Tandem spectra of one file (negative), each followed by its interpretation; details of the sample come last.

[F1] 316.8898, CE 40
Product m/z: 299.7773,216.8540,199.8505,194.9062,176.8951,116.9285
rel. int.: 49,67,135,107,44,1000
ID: Likely inorganic or metal-containing ion. (p = 0.80) The spectrum may be mixed. Retention 19.9 min.

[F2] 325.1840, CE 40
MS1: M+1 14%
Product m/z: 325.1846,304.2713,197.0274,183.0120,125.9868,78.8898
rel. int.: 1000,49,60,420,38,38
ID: Tentatively Dodecylbenzenesulfonic acid, CCCCCCCCCCCCc1ccc(S(=O)(=O)O)cc1 or a related isomer (C18H30O3S, [M-H]-). Likely class: Benzene and substituted derivatives. (p = 0.51). Retention 19.9 min.
Candidates for C18H30O3S [M-H]-, with the chance of each: 0.51 Dodecylbenzenesulfonic acid, CCCCCCCCCCCCc1ccc(S(=O)(=O)O)cc1 | 0.07 4-dodecan-3-ylbenzenesulfonic acid, CCCCCCCCCC(CC)c1ccc(S(=O)(=O)O)cc1 | 0.04 2-dodecylbenzenesulfonic acid, CCCCCCCCCCCCc1ccccc1S(=O)(=O)O | 0.38 other
Peak formulas, by exact mass: 183.0120 = C8H7O3S- | 197.0274 = C9H9O3S- | 325.1846 = C18H29O3S- (precursor)

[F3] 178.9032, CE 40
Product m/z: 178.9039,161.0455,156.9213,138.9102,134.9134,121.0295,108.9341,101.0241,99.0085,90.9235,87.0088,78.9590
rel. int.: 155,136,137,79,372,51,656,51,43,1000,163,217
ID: Likely inorganic or metal-containing ion. This scan alone may not settle the call. (p = 0.78). Retention 19.9 min.

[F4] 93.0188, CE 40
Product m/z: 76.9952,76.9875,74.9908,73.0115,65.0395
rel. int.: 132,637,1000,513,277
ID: Precursor loses HF to 73.0115. No formula scored well. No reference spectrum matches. The spectrum may be mixed. Retention 20.0 min.

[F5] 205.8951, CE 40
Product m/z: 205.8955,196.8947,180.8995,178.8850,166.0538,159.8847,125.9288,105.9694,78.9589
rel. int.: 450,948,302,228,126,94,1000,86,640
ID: Likely inorganic or metal-containing ion. (p = 0.80). Retention 20.0 min.

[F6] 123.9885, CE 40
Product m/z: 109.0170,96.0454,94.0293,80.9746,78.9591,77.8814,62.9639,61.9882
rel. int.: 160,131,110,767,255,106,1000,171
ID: Likely inorganic or metal-containing ion. (p = 0.80) The spectrum may be mixed. Retention 20.0 min.

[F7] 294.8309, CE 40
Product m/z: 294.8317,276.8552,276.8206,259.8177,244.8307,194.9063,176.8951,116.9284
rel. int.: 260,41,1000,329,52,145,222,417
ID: Likely inorganic or metal-containing ion. (p = 0.80). Retention 20.0 min.

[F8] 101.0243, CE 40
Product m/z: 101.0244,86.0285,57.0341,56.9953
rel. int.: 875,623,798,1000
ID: Composition C4H5O3-; not identified further. The spectrum may be mixed. Retention 20.0 min.

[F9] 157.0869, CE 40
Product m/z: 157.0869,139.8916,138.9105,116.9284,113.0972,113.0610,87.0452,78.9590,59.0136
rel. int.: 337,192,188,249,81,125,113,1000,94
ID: C8H13O3-; most likely C8H14O3 as [M-H]-. No structure assigned. The spectrum may be mixed. Retention 20.0 min.

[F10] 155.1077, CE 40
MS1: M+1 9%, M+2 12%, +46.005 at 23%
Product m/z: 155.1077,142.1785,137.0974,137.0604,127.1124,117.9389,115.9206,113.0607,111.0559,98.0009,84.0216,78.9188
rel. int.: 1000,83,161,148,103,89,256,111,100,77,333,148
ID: Composition C9H15O2-; not identified further. Retention 20.0 min.

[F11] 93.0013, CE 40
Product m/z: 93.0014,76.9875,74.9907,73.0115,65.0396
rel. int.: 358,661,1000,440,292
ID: Ion formula probably C2H5O2S-. This ion alone may not settle the call. The spectrum may be mixed. Retention 20.0 min.

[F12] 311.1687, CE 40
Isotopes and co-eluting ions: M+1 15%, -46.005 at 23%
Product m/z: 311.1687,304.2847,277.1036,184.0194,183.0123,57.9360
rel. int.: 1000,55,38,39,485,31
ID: Ion formula probably C17H27O3S-. (p = 0.80). Retention 19.9 min.
Peak formulas, by exact mass: 183.0123 = C8H7O3S- | 311.1687 = C17H27O3S- (precursor)

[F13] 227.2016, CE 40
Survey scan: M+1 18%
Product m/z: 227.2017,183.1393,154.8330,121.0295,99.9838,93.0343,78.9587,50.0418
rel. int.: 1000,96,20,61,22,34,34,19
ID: C14H27O2-; most likely C14H28O2 as [M-H]-. No structure assigned. Retention 19.9 min.

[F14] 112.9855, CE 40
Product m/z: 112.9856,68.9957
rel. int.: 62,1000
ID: Tentatively Trifluoroacetic acid, O=C(O)C(F)(F)F or a related isomer (C2HF3O2, [M-H]-). Likely class: Carboxylic acids and derivatives. (p = 0.52). Retention 19.9 min.
Candidates for C2HF3O2 [M-H]-, with the chance of each: 0.49 Trifluoroacetic acid, O=C(O)C(F)(F)F | 0.51 other
Peak formulas, by exact mass: 68.9957 = CF3- loss of CO2 | 112.9856 = C2F3O2- (precursor)

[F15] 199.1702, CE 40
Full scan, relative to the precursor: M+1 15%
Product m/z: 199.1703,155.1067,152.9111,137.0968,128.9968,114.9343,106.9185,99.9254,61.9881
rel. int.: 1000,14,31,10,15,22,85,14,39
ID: Composition C12H23O2-; not identified further. Retention 20.0 min.

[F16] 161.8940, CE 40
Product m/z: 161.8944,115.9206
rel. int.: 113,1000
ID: Likely inorganic or metal-containing ion. (p = 0.80) The spectrum may be mixed. Retention 20.0 min.

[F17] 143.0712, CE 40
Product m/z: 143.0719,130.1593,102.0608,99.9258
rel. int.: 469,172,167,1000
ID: Composition C7H11O3-; not identified further. The spectrum may be mixed. Retention 19.9 min.

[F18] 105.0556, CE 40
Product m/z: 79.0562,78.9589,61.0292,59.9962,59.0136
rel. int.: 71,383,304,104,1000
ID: Tentatively Diethylene glycol, OCCOCCO or a related isomer (C4H10O3, [M-H]-). Likely class: Organooxygen compounds. (p = 0.51). Retention 19.9 min.
Candidates for C4H10O3 [M-H]-, with the chance of each: 0.47 Diethylene glycol, OCCOCCO | 0.53 other
Peak formulas, by exact mass: 59.0136 = C2H3O2- loss of C2H6O | 61.0292 = C2H5O2- loss of C2H4O

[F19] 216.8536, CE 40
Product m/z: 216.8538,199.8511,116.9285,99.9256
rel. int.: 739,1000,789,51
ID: Likely inorganic or metal-containing ion. (p = 0.80). Retention 19.9 min.

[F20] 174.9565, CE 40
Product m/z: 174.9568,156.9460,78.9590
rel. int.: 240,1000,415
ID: Tentatively Medronic acid, O=P(O)(O)CP(=O)(O)O or a related isomer (CH6O6P2, [M-H]-). (p = 0.51). Retention 19.9 min.
Candidates for CH6O6P2 [M-H]-, with the chance of each: 0.46 Medronic acid, O=P(O)(O)CP(=O)(O)O | 0.05 [hydroxy(hydroxymethyl)phosphoryl]phosphonic acid, O=P(O)(O)P(=O)(O)CO | 0.49 other
Peak formulas, by exact mass: 78.9590 = O3P- loss of CH5O3P | 156.9460 = CH3O5P2- loss of H2O | 174.9568 = CH5O6P2- (precursor)

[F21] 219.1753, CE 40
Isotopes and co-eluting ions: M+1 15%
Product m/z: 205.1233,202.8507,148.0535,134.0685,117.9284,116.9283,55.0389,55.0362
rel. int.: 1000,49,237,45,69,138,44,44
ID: Ion formula probably C15H23O-. Some main peaks are unassigned, so the spectrum may be mixed. Retention 20.0 min.

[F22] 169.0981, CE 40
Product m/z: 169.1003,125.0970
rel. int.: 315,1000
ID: Composition C8H13N2O2-; not identified further. The spectrum may be mixed. Retention 20.0 min.

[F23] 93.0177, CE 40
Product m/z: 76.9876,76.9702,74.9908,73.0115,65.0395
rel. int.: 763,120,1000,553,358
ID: Precursor loses HF to 73.0115. No formula scored well. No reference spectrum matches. The spectrum may be mixed. Retention 19.9 min.

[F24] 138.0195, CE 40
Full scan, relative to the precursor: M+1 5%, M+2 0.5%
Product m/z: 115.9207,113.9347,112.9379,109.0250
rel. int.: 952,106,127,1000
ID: C6H4NO3-; most likely C6H5NO3 as [M-H]-. No structure assigned. Some main peaks are unassigned, so the spectrum may be mixed. Retention 20.0 min.

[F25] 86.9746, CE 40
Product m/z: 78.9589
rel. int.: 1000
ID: Likely inorganic or metal-containing ion. (p = 0.65) The spectrum may be mixed. Retention 19.9 min.

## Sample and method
Mass spectrometer: Thermo Q Exactive HF-X Orbitrap
Study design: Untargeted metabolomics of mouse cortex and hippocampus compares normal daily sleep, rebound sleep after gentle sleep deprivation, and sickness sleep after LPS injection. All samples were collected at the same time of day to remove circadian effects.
Run type: pooled QC
Method: data-dependent MS/MS, negative mode
This injection: chromatography: HILIC; SeQuant ZIC- pHILIC (150 x 2.1mm,5um); material: Brain
Study: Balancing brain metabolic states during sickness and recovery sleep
